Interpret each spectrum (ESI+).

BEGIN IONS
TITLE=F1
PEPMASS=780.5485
146.9809 15 C2H5NaO4P+
184.0732 100
575.5037 16
597.4838 9
598.4944 5
721.4737 14 C39H71NaO8P+ (C3H9N lost)
722.4830 8
780.5532 29 precursor
END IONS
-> Tentative composition C42H80NNaO8P+. (p = 0.62). Eluted at 9.0 min.

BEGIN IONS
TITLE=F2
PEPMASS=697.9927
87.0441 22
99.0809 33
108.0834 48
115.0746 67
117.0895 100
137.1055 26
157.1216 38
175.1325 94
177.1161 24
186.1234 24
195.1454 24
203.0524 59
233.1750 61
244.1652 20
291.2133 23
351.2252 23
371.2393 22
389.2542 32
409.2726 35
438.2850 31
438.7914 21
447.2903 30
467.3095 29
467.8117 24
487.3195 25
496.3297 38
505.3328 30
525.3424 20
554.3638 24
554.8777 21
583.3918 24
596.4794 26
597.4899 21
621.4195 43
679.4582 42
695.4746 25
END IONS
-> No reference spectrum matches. No formula scored well. Low-mass fragments fit 99.0809 C6H11O+, 87.0441 C4H7O2+. Eluted at 10.9 min.

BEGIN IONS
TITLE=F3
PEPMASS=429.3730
149.0954 8 C10H13O+
163.1121 9 C11H15O+
164.0828 14 C10H12O2+•
165.0905 100 C10H13O2+
166.0938 11
177.0913 14 C11H13O2+
191.1064 10 C12H15O2+
205.1230 15
219.1362 4 C14H19O2+
429.3726 11 precursor
END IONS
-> C29H49O2+; most likely C29H48O2 as [M+H]+. No structure assigned. (p = 0.74). Eluted at 10.4 min.
Possible structures for C29H48O2 [M+H]+ (probability): C=C(C)CCCC(C)CCCC(C)CCCC1(C)CCc2c(C)c(O)c(C)c(C)c2O1: 0.30; C=C(C)C(CCC(C)CCCC(C)C)CCC1(C)CCc2c(C)c(O)c(C)c(C)c2O1: 0.03; none of these: 0.67

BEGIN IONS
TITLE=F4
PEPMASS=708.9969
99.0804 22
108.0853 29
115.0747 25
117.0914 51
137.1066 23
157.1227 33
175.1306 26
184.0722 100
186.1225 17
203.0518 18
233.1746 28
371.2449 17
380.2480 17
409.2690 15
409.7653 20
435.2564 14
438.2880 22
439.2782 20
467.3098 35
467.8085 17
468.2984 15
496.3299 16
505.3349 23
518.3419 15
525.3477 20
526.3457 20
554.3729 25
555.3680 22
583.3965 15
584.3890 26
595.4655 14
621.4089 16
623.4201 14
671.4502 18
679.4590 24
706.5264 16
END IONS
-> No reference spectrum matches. No formula scored well. Low-mass fragments fit 157.1227 C9H17O2+, 137.1066 C8H13N2+, 117.0914 C6H13O2+, 99.0804 C6H11O+. Eluted at 10.9 min.

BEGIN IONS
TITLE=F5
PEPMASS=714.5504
245.2267 5 C18H29+
250.2532 15 C17H32N+
262.2521 100 C18H32N+
263.2558 22
272.2584 8 C16H34NO2+
280.2639 16 C18H34NO+
504.4759 8 C33H62NO2+
516.4782 29 C34H62NO2+
517.4804 12
518.4891 7 C34H64NO2+
534.4878 23 C34H64NO3+
535.4894 6
575.5014 38 C37H67O4+
576.5068 16
696.5420 8 C40H74NO8+ (H2O lost)
END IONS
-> Tentatively the lipid HexCer 34:2;O3 (C40H75NO9, [M+H]+). (p = 0.53). Eluted at 10.0 min.

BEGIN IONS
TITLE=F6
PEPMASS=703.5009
87.0438 7 C4H7O2+
99.0821 5
108.0840 16
115.0748 14 C6H11O2+
117.0905 25 C6H13O2+
125.0019 5
133.0826 6
137.1070 5 C8H13N2+
166.1272 4
175.1325 25 C9H19O3+
176.1355 5
184.0728 100 C5H15NO4P+
195.1509 6
203.0504 23
233.1768 13
291.2141 10 C15H31O5+
313.2002 6 C17H29O5+
365.1065 6
381.2346 5
389.2566 4 C19H38N2O4P+
409.2722 5
439.2782 8
447.2895 4
453.2874 5
463.2838 5
496.3348 5
496.8362 5
497.3234 9
526.3383 6
554.3740 5
563.3806 5 C28H56N2O7P+
602.5214 5
603.5240 5 C34H72N2O4P+ (C3O4 lost)
621.4142 4
627.4106 6
701.5121 4
END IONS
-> Tentative composition C37H72N2O8P+. Eluted at 10.6 min.

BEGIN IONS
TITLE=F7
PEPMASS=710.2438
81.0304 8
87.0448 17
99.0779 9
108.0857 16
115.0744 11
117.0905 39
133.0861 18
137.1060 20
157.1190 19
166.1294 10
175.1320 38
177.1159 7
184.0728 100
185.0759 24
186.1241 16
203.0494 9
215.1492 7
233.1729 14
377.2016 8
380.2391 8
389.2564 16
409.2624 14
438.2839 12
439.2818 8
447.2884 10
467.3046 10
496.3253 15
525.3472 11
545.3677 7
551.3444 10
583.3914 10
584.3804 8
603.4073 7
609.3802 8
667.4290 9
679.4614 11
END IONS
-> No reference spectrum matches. No formula scored well. Low-mass fragments fit 137.1060 C8H13N2+, 133.0861 C6H13O3+. Eluted at 10.6 min.

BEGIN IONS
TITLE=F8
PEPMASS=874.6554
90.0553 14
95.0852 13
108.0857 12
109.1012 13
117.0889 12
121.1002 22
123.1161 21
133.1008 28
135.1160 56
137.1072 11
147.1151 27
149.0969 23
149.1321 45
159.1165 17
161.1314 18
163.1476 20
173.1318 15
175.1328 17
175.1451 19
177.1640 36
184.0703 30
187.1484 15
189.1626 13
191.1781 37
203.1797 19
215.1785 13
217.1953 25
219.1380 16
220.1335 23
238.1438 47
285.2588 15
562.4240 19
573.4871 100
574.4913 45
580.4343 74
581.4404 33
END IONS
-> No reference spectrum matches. No formula scored well. Low-mass fragments fit 173.1318 C13H17+, 163.1476 C12H19+, 161.1314 C12H17+, 159.1165 C12H15+, 149.1321 C11H17+, 137.1072 C8H13N2+, 135.1160 C10H15+, 133.1008 C10H13+, 123.1161 C9H15+, 121.1002 C9H13+, 109.1012 C8H13+, 95.0852 C7H11+, 90.0553 C3H8NO2+. Eluted at 10.4 min.

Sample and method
Source given for the study: food metagenome
Acquired on: maXis
Preparation in this study: Ethanol extraction of food samples; C18 reversed-phase UHPLC on a Bruker maXis Impact, positive-mode LC-MS/MS.
This injection: food group: Pine_nuts_Pignolias; extract: ethanol; method: C18 RP-UHPLC, positive mode, maXis Impact; material: pine nuts from club med salad
Data set: GFOP - Food - Plate15 grain
Repository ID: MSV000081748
